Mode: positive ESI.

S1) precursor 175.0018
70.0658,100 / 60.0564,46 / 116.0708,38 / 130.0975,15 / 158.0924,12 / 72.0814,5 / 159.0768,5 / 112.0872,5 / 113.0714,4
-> No formula scored well. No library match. Observed at 0.4 min.

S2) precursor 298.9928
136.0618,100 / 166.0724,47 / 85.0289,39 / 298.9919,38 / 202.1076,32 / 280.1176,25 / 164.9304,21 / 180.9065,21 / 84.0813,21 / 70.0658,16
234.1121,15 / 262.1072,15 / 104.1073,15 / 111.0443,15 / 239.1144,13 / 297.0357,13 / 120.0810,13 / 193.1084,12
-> Fragments with one fitting formula: 85.0289 C4H5O2+, 84.0813 C5H10N+, 70.0658 C4H8N+. Commonly read as 84.0813 (lysine or pipecolate immonium), 70.0658 (proline immonium), though other structures fit. No formula scored well. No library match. Observed at 0.4 min.

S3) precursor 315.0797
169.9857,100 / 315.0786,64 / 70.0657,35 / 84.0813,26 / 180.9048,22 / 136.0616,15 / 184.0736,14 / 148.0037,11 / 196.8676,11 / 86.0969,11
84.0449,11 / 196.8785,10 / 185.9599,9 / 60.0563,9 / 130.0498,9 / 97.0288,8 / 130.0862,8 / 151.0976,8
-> Fragments with one fitting formula: 130.0498 C5H8NO3+, 86.0969 C5H12N+, 84.0813 C5H10N+, 84.0449 C4H6NO+, 70.0657 C4H8N+. Commonly read as 84.0813 (lysine or pipecolate immonium), 70.0657 (proline immonium), though other structures fit. Candidate ion formulas, none certain: C10H16N2NaO8+ 0.10. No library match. Observed at 0.4 min.

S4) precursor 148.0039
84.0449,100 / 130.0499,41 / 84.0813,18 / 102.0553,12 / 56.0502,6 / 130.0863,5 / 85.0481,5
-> Ion formula probably C2H7NNaO3S+. The call may need more than this one scan. Some main peaks are unassigned, so the spectrum may be mixed. Observed at 0.4 min.

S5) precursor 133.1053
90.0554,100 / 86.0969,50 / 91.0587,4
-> Likely formula C6H13NO2 ([M+H]+, ion C6H14NO2+). Class: Carboxylic acids and derivatives. The selected precursor is its M+1 isotope peak. Confidence 0.89. Observed at 0.4 min.

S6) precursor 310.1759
310.1754,100 <C15H24N3O4+ (precursor)> / 185.9599,91 / 70.0658,76 <C4H8N+> / 110.0716,68 <C5H8N3+> / 84.0813,37 <C5H10N+> / 176.9995,35 / 60.0564,31 / 213.1235,28 <C10H17N2O3+ (loss of C5H7NO)> / 264.1704,27 <C14H22N3O2+ (loss of CH2O2)> / 164.9311,27
142.9479,27 / 137.0459,24 / 181.9796,23 / 84.0449,23 <C4H6NO+> / 126.0221,21 / 212.8542,21 / 130.0499,18 <C5H8NO3+> / 85.0289,17 <C4H5O2+>
-> Ion formula probably C15H24N3O4+. This scan alone may not settle the call. Confidence 0.65. Observed at 0.4 min.

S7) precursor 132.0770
90.0554,100 <C3H8NO2+ (loss of CH2N2)> / 86.0969,61 / 132.0768,59 <C4H10N3O2+ (precursor)> / 87.0558,5 <C3H7N2O+ (loss of CH3NO)> / 84.0448,4
-> [M+H]+ of C4H9N3O2, probably Creatine, CN(CC(=O)O)C(=N)N. Class: Carboxylic acids and derivatives. Confidence 0.88. Observed at 0.4 min.
Possible structures for C4H9N3O2 [M+H]+ (probability): 88% Creatine, CN(CC(=O)O)C(=N)N; 12% none of these

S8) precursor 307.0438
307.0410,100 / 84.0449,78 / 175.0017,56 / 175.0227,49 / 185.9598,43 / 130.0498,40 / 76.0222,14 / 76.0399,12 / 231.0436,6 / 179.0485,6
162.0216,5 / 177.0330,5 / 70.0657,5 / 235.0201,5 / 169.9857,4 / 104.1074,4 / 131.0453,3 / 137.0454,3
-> Losses from the precursor: C5H8O4 to 175.0017. Fragments with one fitting formula: 130.0498 C5H8NO3+, 84.0449 C4H6NO+, 76.0399 C2H6NO2+, 70.0657 C4H8N+. Commonly read as 84.0449 (glutamate or glutamine fragment), though other structures fit. Candidate ion formulas, none certain: C8H12N4O7P+ 0.17. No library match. Observed at 0.4 min.

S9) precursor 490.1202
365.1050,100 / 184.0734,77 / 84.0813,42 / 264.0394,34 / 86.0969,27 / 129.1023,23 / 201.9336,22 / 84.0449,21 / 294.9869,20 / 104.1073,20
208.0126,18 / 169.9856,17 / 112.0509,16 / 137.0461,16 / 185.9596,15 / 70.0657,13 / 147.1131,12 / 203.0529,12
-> Fragments with one fitting formula: 147.1131 C6H15N2O2+, 104.1073 C5H14NO+, 86.0969 C5H12N+, 84.0813 C5H10N+, 84.0449 C4H6NO+, 70.0657 C4H8N+. Commonly read as 104.1073 (choline), 84.0813 (lysine or pipecolate immonium), 84.0449 (glutamate or glutamine fragment), though other structures fit. No formula scored well. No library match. Observed at 0.4 min.

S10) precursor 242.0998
242.0997,100 <C9H17NNaO5+ (precursor)> / 112.0508,66 / 58.0659,36 <C3H8N+> / 84.0812,21 <C5H10N+> / 240.1015,20 / 196.0966,11 / 128.1070,9 <C7H14NO+> / 70.0658,8 <C4H8N+> / 224.0888,6 <C9H15NNaO4+ (loss of H2O)> / 98.9845,5
72.0813,4 <C4H10N+> / 153.0527,4 <C6H10NaO3+ (loss of C3H7NO2)> / 104.1073,4 <C5H14NO+> / 98.0968,4 <C6H12N+> / 81.0341,3 <C5H5O+> / 144.1017,3 <C7H14NO2+ (loss of C2H3NaO3)> / 130.0497,3 <C5H8NO3+>
-> [M+Na]+ of C9H17NO5; best candidate, uncertain: pantothenic acid, CC(C)(CO)C(O)C(=O)NCCC(=O)O. Confidence 0.62. Observed at 0.4 min.
Possible structures for C9H17NO5 [M+Na]+ (probability): 62% pantothenic acid, CC(C)(CO)C(O)C(=O)NCCC(=O)O; 38% none of these

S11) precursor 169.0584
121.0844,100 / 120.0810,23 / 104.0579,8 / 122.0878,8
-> Composition C5H10N2NaO3+; not identified further. This ion alone may not settle the call. Some main peaks are unassigned, so the spectrum may be mixed. Observed at 0.4 min.

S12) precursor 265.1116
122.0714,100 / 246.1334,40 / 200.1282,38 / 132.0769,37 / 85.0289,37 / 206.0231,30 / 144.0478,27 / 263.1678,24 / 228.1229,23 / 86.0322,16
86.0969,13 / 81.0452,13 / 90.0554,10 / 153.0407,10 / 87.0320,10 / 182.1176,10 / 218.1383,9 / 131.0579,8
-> Composition C12H17N4OS+; not identified further. Some main peaks are unassigned, so the spectrum may be mixed. Observed at 0.4 min.

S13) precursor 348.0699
136.0618,100 / 201.9338,15 / 348.0681,12 <C10H15N5O7P+ (precursor)> / 152.0567,9 / 81.0340,8 <C5H5O+> / 185.9597,6 / 137.0662,6 / 84.0813,5 <C5H10N+> / 85.0289,5 <C4H5O2+> / 86.0969,4 <C5H12N+>
229.1546,4 / 70.0657,4 <C4H8N+>
-> [M+H]+ of C10H14N5O7P; probably 3'-AMP, Nc1ncnc2c1ncn2C1OC(CO)C(OP(=O)(O)O)C1O or a near isomer. Confidence 0.86. Observed at 0.4 min.
Possible structures for C10H14N5O7P [M+H]+ (probability): 30% 2'-Adenylic acid, Nc1ncnc2c1ncn2C1OC(CO)C(O)C1OP(=O)(O)O; 20% 3'-AMP, Nc1ncnc2c1ncn2C1OC(CO)C(OP(=O)(O)O)C1O; 15% adenosine 5'-monophosphate, Nc1ncnc2c1ncn2C1OC(COP(=O)(O)O)C(O)C1O; 3% Nc1ncnc2c1ncn2C1OC(CO)C2OP(O)(O)(O)OC21; 3% Nc1ncnc2c1ncn2C1OC(CO)C(O)(P(=O)(O)O)C1O; 29% none of these

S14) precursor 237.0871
146.0600,100 <C9H8NO+ (loss of C2H5NO3)> / 136.0758,29 <C8H10NO+> / 84.0813,25 <C5H10N+> / 174.0548,21 <C10H8NO2+ (loss of CH5NO2)> / 195.0029,20 / 192.0656,19 <C10H10NO3+ (loss of CH3NO)> / 70.0657,19 <C4H8N+> / 94.0655,16 <C6H8N+> / 118.0654,16 <C8H8N+> / 220.0618,14 <C11H10NO4+ (loss of NH3)>
192.1019,13 / 72.0814,12 / 218.1021,12 / 84.0449,12 <C4H6NO+> / 86.0970,11 / 213.9409,11 / 81.0704,9 <C6H9+> / 130.0499,9 <C5H8NO3+>
-> [M+H]+ of C11H12N2O4, probably Formylkynurenine, NC(CC(=O)c1ccccc1NC=O)C(=O)O. Class: Organooxygen compounds. Confidence 0.83. Observed at 0.5 min.
Possible structures for C11H12N2O4 [M+H]+ (probability): 83% Formylkynurenine, NC(CC(=O)c1ccccc1NC=O)C(=O)O; 12% 4-(2-aminophenyl)-2-formamido-4-oxobutanoic acid, Nc1ccccc1C(=O)CC(NC=O)C(=O)O; 5% none of these

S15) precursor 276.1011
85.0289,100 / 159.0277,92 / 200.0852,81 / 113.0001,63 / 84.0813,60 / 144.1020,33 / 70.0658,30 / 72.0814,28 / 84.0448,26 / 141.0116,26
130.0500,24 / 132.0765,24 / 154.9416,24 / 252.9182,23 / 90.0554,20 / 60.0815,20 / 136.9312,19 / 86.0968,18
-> Fragments with one fitting formula: 130.0500 C5H8NO3+, 90.0554 C3H8NO2+, 86.0968 C5H12N+, 85.0289 C4H5O2+, 84.0813 C5H10N+, 84.0448 C4H6NO+, 72.0814 C4H10N+, 70.0658 C4H8N+, 60.0815 C3H10N+. Commonly read as 86.0968 (leucine or isoleucine immonium), 85.0289 (the acylcarnitine marker), 84.0813 (lysine or pipecolate immonium), though other structures fit. Candidate ion formulas, none certain: C10H18N3O4S+ 0.39. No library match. Observed at 0.5 min.

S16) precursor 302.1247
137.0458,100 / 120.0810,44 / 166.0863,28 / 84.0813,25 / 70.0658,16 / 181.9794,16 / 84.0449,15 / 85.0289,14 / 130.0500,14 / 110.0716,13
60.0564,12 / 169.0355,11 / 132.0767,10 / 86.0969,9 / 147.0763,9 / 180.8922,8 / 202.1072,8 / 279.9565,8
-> Fragments with one fitting formula: 147.0763 C5H11N2O3+, 130.0500 C5H8NO3+, 120.0810 C8H10N+, 86.0969 C5H12N+, 85.0289 C4H5O2+, 84.0813 C5H10N+, 84.0449 C4H6NO+, 70.0658 C4H8N+. Commonly read as 120.0810 (phenylalanine immonium), 84.0813 (lysine or pipecolate immonium), 70.0658 (proline immonium), though other structures fit. Candidate ion formulas, none certain: C14H16N5O3+ 0.40; C13H20NO7+ 0.09. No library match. Observed at 0.5 min.

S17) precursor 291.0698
159.0277,100 <C5H4N4NaO+> / 291.0706,19 <C10H12N4NaO5+ (precursor)> / 120.0810,16 <C8H10N+> / 166.0863,9 <C9H12NO2+> / 272.1240,9 / 169.9858,8 / 132.0768,7 <C4H10N3O2+> / 98.0604,7 <C5H8NO+> / 70.0658,7 <C4H8N+> / 160.0602,6 <C6H10NO4+>
160.0322,5 / 132.0656,4 <C5H10NO3+> / 90.0554,4 <C3H8NO2+>
-> [M+Na]+ of C10H12N4O5, probably Inosine, O=c1nc[nH]c2c1ncn2C1OC(CO)C(O)C1O. Confidence 0.76. Observed at 0.5 min.
Possible structures for C10H12N4O5 [M+Na]+ (probability): 76% Inosine, O=c1nc[nH]c2c1ncn2C1OC(CO)C(O)C1O; 24% none of these

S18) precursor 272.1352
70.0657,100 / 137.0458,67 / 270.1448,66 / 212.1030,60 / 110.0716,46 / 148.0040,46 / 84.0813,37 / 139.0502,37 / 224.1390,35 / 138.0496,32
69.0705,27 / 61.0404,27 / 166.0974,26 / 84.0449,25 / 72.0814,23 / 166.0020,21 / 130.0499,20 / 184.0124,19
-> Fragments with one fitting formula: 166.0974 C8H12N3O+, 139.0502 C6H7N2O2+, 72.0814 C4H10N+, 70.0657 C4H8N+, 69.0705 C5H9+. Commonly read as 70.0657 (proline immonium), though other structures fit. No formula scored well. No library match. Observed at 0.5 min.

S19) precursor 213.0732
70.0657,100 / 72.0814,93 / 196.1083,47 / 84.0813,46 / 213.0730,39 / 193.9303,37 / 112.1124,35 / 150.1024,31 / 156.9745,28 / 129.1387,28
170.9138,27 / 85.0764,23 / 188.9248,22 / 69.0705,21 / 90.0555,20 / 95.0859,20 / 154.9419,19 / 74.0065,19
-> Fragments with one fitting formula: 69.0705 C5H9+. No formula scored well. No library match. Observed at 0.5 min.

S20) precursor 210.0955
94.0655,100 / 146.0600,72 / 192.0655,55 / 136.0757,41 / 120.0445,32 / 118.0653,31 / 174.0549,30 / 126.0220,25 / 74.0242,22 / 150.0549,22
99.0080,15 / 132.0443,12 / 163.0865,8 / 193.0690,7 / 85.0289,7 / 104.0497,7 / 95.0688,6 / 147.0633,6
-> [M+H]+ of C10H12N2O3, probably Kynurenine, Nc1ccccc1C(=O)CC(N)C(=O)O. The selected precursor is its M+1 isotope peak. Confidence 0.86. Observed at 0.5 min.

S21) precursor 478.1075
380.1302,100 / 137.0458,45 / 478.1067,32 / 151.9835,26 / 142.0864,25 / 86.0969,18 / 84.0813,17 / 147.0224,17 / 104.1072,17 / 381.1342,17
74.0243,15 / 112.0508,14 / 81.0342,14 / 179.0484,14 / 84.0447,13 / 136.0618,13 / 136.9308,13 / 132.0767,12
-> Fragments with one fitting formula: 112.0508 C4H6N3O+, 104.1072 C5H14NO+, 86.0969 C5H12N+, 84.0813 C5H10N+, 84.0447 C4H6NO+, 81.0342 C5H5O+, 74.0243 C2H4NO2+. Commonly read as 104.1072 (choline), 84.0813 (lysine or pipecolate immonium), though other structures fit. No formula scored well. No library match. Observed at 0.5 min.

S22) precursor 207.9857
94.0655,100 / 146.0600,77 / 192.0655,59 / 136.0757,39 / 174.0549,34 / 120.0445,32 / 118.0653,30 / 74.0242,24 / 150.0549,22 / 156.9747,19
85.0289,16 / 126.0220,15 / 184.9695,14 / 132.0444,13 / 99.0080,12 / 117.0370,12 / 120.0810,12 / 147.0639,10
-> Likely inorganic or metal-containing ion. This scan alone may not settle the call. Confidence 0.75. Observed at 0.5 min.

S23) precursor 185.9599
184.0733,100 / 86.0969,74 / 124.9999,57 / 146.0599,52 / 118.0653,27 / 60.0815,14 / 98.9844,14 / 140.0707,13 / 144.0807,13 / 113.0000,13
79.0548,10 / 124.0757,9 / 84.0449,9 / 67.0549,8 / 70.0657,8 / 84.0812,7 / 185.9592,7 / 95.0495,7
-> No formula scored well. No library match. Observed at 0.5 min.

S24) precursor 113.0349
113.0348,100 <C4H5N2O2+ (precursor)> / 70.0294,34 <C3H4NO+ (loss of HNCO)> / 96.0084,22 <C4H2NO2+ (loss of NH3)> / 86.0717,15 / 95.0244,9 <C4H3N2O+ (loss of H2O)> / 71.0498,8 / 72.9377,8 / 69.0341,8 / 87.0445,6 / 68.0501,5
55.0186,5 <C3H3O+ (loss of CH2N2O)> / 67.0550,4 / 69.0705,4 / 59.0499,3 / 70.0658,3 / 79.0547,3 / 72.0449,3 / 55.0550,2
-> [M+H]+ of C4H4N2O2, probably Uracil, O=c1cc[nH]c(=O)[nH]1. Confidence 0.78. Observed at 0.5 min.
Possible structures for C4H4N2O2 [M+H]+ (probability): 78% Uracil, O=c1cc[nH]c(=O)[nH]1; 22% none of these

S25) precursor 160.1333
103.0393,100 / 60.0815,96 <C3H10N+> / 85.0289,39 <C4H5O2+ (loss of C4H13N)> / 160.1331,38 <C8H18NO2+ (precursor)> / 102.0917,33 <C5H12NO+ (loss of C3H6O)> / 101.0601,21 <C5H9O2+ (loss of C3H9N)> / 55.0549,10 <C4H7+> / 70.0658,8 <C4H8N+ (loss of C4H10O2)> / 57.0342,5 <C3H5O+> / 113.0710,5
84.0449,5 <C4H6NO+ (loss of C4H12O)>
-> Composition C8H18NO2+; not identified further. Class: Organonitrogen compounds. Confidence 1.00. Observed at 0.5 min.

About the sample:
Sample origin: Mus musculus
Instrument: Q Exactive
Preparation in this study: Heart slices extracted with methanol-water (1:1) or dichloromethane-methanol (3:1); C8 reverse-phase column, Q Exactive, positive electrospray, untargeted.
Sample: material: heart slices; method: C8 column, positive mode, Q Exactive; extract: methanol-water (1:1); latitude and longitude as deposited: 35.19 N, 97.44 W
Title: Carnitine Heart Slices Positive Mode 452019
